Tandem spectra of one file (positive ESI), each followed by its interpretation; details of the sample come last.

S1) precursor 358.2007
87.081(7) C5H11O+
91.055(74) C7H7+
105.070(33) C8H9+
137.060(15) C8H9O2+
159.117(3)
205.122(100) C13H17O2+
317.210(4)
Assignment: Ion formula probably C21H28NO4+. Confidence 0.74. Retention time: 6.8 min.

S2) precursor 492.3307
81.070(16) C6H9+
85.102(43) C6H13+
93.070(12) C7H9+
105.070(15) C8H9+
107.086(14) C8H11+
109.065(13) C7H9O+
109.101(10) C8H13+
119.086(10) C9H11+
121.101(10) C9H13+
125.096(14) C8H13O+
127.112(22) C8H15O+
133.101(19) C10H13+
141.091(11) C8H13O2+
145.101(10) C11H13+
149.023(35) C8H5O3+
151.112(100) C10H15O+
155.106(15) C9H15O2+
165.127(18) C11H17O+
183.138(25) C11H19O2+
193.159(33) C13H21O+
199.148(15) C15H19+
221.154(45) C14H21O2+
285.221(16) C20H29O+
287.164(31) C18H23O3+
303.232(51) C20H31O2+
321.242(35) C20H33O3+
439.284(22) C28H39O4+
457.295(53) C28H41O5+
Assignment: Ion C28H46NO6+, likely [M+NH4]+ of C28H42O6; structure open. Confidence 0.76. Retention time: 6.8 min.
Ranked candidates for C28H42O6 [M+NH4]+: 10% Ambruticin, CCC1OC(C(C)=CC(C)C=CC2C(C)C2C=CC2OC(CC(=O)O)CC(O)C2O)CC=C1C; 90% none of these

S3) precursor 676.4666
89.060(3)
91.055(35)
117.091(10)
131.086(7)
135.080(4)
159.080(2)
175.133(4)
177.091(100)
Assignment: Fragments with one fitting formula: 131.086 C10H11+, 117.091 C6H13O2+, 91.055 C7H7+. Often a marker: 91.055 (benzyl or tropylium); isomers are possible. Ranked ion formulas (unconfirmed): C35H66NO11+ 0.10. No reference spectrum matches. Retention time: 6.8 min.

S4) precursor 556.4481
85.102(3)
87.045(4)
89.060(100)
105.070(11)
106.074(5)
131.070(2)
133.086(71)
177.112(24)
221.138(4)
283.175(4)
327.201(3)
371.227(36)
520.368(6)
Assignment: Fragments with one fitting formula: 133.086 C6H13O3+, 105.070 C8H9+, 89.060 C4H9O2+. Often a marker: 133.086 (polyethylene glycol unit), 89.060 (polyethylene glycol unit); isomers are possible. No formula scored well. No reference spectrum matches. Retention time: 6.8 min.

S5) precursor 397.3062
81.070(3)
84.081(19) C5H10N+
95.086(4) C7H11+
100.040(23) C4H6NO2+
109.101(3)
112.040(5) C5H6NO2+
120.081(2)
122.097(4) C8H12N+
137.107(7) C8H13N2+
138.091(8) C8H12NO+
140.071(3)
154.086(15) C8H12NO2+
165.102(35) C9H13N2O+
183.113(15) C9H15N2O2+
201.123(100) C9H17N2O3+
397.305(12) C22H41N2O4+ precursor
Assignment: Ion formula probably C22H41N2O4+. Confidence 0.65. Retention time: 6.8 min.

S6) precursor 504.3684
81.070(32) C6H9+
91.055(26) C7H7+
93.070(25) C7H9+
95.086(25) C7H11+
105.070(23) C8H9+
107.086(33) C8H11+
109.101(32) C8H13+
119.086(56) C9H11+
121.101(23) C9H13+
127.112(76) C8H15O+
133.101(26) C10H13+
135.117(54) C10H15+
145.101(44) C11H13+
147.117(18) C11H15+
149.133(45) C11H17+
151.112(49) C10H15O+
155.107(40) C9H15O2+
157.101(30) C12H13+
159.117(41) C12H15+
177.091(41) C11H13O2+
183.138(23) C11H19O2+
185.133(27) C14H17+
201.164(38) C15H21+
213.164(23) C16H21+
269.227(27) C20H29+
287.237(38) C20H31O+
305.247(100) C20H33O2+
504.370(27) C30H50NO5+ precursor
Assignment: Ion C30H50NO5+, likely [M+NH4]+ of C30H46O5; structure open. Confidence 0.76. Retention time: 6.8 min.

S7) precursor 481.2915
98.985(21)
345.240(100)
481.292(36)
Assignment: Ranked ion formulas (unconfirmed): C28H42NaO5+ 0.08. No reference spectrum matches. Retention time: 6.9 min.

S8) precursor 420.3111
81.070(18) C6H9+
85.102(42) C6H13+
86.105(15)
91.055(17) C7H7+
93.070(6) C7H9+
95.086(13) C7H11+
105.070(52) C8H9+
107.086(12) C8H11+
109.102(10) C8H13+
111.117(5) C8H15+
119.086(8) C9H11+
121.101(12) C9H13+
123.117(7) C9H15+
125.060(5) C7H9O2+
125.096(5) C8H13O+
131.085(42) C10H11+
133.102(9) C10H13+
135.117(11) C10H15+
147.117(10) C11H15+
149.023(100) C8H5O3+
149.132(5) C11H17+
150.027(49)
161.132(6) C12H17+
203.180(18) C15H23+
221.190(15) C15H25O+
267.137(10)
357.243(10) C23H33O3+
375.199(27)
Assignment: Ion C25H42NO4+, likely [M+NH4]+ of C25H38O4; structure open. Confidence 0.81. Retention time: 6.9 min.

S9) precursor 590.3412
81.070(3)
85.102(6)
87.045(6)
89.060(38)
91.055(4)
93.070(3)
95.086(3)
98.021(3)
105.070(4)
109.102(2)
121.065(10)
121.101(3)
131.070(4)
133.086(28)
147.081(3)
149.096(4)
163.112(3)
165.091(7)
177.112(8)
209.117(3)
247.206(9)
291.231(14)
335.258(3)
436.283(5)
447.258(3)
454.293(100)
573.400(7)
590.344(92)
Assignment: Fragments with one fitting formula: 133.086 C6H13O3+, 89.060 C4H9O2+, 87.045 C4H7O2+, 85.102 C6H13+. Often a marker: 133.086 (polyethylene glycol unit), 89.060 (polyethylene glycol unit); isomers are possible. No formula scored well. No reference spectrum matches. Retention time: 6.9 min.

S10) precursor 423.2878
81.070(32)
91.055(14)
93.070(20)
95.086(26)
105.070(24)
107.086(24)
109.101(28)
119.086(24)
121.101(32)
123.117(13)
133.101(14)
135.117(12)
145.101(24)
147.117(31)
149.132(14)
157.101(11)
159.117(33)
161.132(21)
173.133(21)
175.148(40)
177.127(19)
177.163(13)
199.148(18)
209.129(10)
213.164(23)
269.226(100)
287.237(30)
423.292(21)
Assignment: Fragments with one fitting formula: 173.133 C13H17+, 161.132 C12H17+, 159.117 C12H15+, 157.101 C12H13+, 149.132 C11H17+, 147.117 C11H15+, 145.101 C11H13+, 135.117 C10H15+, 133.101 C10H13+, 123.117 C9H15+, 121.101 C9H13+, 119.086 C9H11+, 109.101 C8H13+, 107.086 C8H11+, 105.070 C8H9+, 95.086 C7H11+, 93.070 C7H9+, 91.055 C7H7+, 81.070 C6H9+. Ranked ion formulas (unconfirmed): C28H39O3+ 0.41; C21H44O6P+ 0.34. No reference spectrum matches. Retention time: 6.9 min.

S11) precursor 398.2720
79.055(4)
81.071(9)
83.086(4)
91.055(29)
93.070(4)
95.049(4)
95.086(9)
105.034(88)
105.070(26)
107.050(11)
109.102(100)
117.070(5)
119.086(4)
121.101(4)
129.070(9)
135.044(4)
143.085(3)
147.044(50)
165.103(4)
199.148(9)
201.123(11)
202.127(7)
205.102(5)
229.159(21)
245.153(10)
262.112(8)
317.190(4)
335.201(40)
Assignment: Ranked ion formulas (unconfirmed): C22H40NO3S+ 0.51. If right, neutral C22H39NO3S, [M+H]+. Under C22H40NO3S+: fragment formulas: 202.127 C10H20NOS+, 199.148 C15H19+, 147.044 C9H7O2+, 129.070 C10H9+, 121.101 C9H13+, 119.086 C9H11+, 117.070 C9H9+, 109.102 C8H13+, 107.050 C7H7O+, 105.070 C8H9+, 105.034 C7H5O+, 95.086 C7H11+, 91.055 C7H7+, 81.071 C6H9+. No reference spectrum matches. Retention time: 6.9 min.

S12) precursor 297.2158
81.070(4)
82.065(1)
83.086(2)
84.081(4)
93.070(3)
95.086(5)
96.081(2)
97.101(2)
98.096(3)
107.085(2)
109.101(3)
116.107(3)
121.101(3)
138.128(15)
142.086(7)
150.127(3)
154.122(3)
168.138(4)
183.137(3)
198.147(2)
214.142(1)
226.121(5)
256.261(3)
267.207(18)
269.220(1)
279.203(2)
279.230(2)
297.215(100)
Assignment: Ranked ion formulas (unconfirmed): C16H29N2O3+ 0.62. If right, neutral C16H28N2O3, [M+H]+. Under C16H29N2O3+: main product ions: 267.207 C15H27N2O2+, 168.138 C10H18NO+, 154.122 C9H16NO+, 150.127 C10H16N+, 142.086 C7H12NO2+, 138.128 C9H16N+, 121.101 C9H13+, 116.107 C6H14NO+, 109.101 C8H13+, 107.085 C8H11+, 98.096 C6H12N+, 97.101 C7H13+, 96.081 C6H10N+, 95.086 C7H11+, 93.070 C7H9+, 84.081 C5H10N+, 83.086 C6H11+, 82.065 C5H8N+, 81.070 C6H9+. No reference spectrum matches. Retention time: 7.0 min.

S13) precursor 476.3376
81.070(19) C6H9+
93.070(15) C7H9+
95.086(23) C7H11+
105.070(11) C8H9+
107.086(27) C8H11+
109.065(12) C7H9O+
109.101(28) C8H13+
119.086(12) C9H11+
121.101(23) C9H13+
123.117(13) C9H15+
133.101(17) C10H13+
135.117(10) C10H15+
139.112(15) C9H15O+
147.117(11) C11H15+
149.132(51) C11H17+
151.112(100) C10H15O+
161.132(10) C12H17+
167.143(18) C11H19O+
177.163(8) C13H21+
187.148(8) C14H19+
205.159(11) C14H21O+
223.169(15) C14H23O2+
269.226(12) C20H29+
287.164(23) C18H23O3+
287.236(19) C20H31O+
305.247(52) C20H33O2+
423.289(8) C28H39O3+
441.300(37) C28H41O4+
Assignment: Ion formula probably C28H46NO5+. Confidence 0.70. Retention time: 7.0 min.

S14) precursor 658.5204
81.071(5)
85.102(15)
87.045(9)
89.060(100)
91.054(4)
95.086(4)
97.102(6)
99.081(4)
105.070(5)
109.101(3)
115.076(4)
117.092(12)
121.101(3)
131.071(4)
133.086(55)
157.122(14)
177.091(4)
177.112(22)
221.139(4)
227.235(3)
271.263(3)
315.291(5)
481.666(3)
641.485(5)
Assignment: Fragments with one fitting formula: 133.086 C6H13O3+, 117.092 C6H13O2+, 97.102 C7H13+, 89.060 C4H9O2+, 87.045 C4H7O2+, 85.102 C6H13+. Often a marker: 133.086 (polyethylene glycol unit), 89.060 (polyethylene glycol unit); isomers are possible. No formula scored well. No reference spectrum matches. Retention time: 7.1 min.

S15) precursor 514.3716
81.070(2)
83.086(3)
85.101(3)
89.060(7)
91.055(13) C7H7+
105.034(3)
105.070(3)
149.023(25) C8H5O3+
163.075(100) C10H11O2+
179.070(19) C10H11O3+
231.102(4) C14H15O3+
292.079(2)
415.137(4)
479.208(4)
497.218(3)
514.374(4) C28H52NO7+ precursor
Assignment: Ion formula probably C28H52NO7+. A better scan would help confirm this. Confidence 0.56. Retention time: 7.2 min.

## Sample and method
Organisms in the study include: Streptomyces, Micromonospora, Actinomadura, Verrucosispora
Acquired on: Q Exactive
Method: Q Exactive, C18, positive mode
Strain: PTE-030
Medium: medium A1
Material: bacterial culture crude extract
Extract: ethyl acetate
Time: 7 days
Dataset: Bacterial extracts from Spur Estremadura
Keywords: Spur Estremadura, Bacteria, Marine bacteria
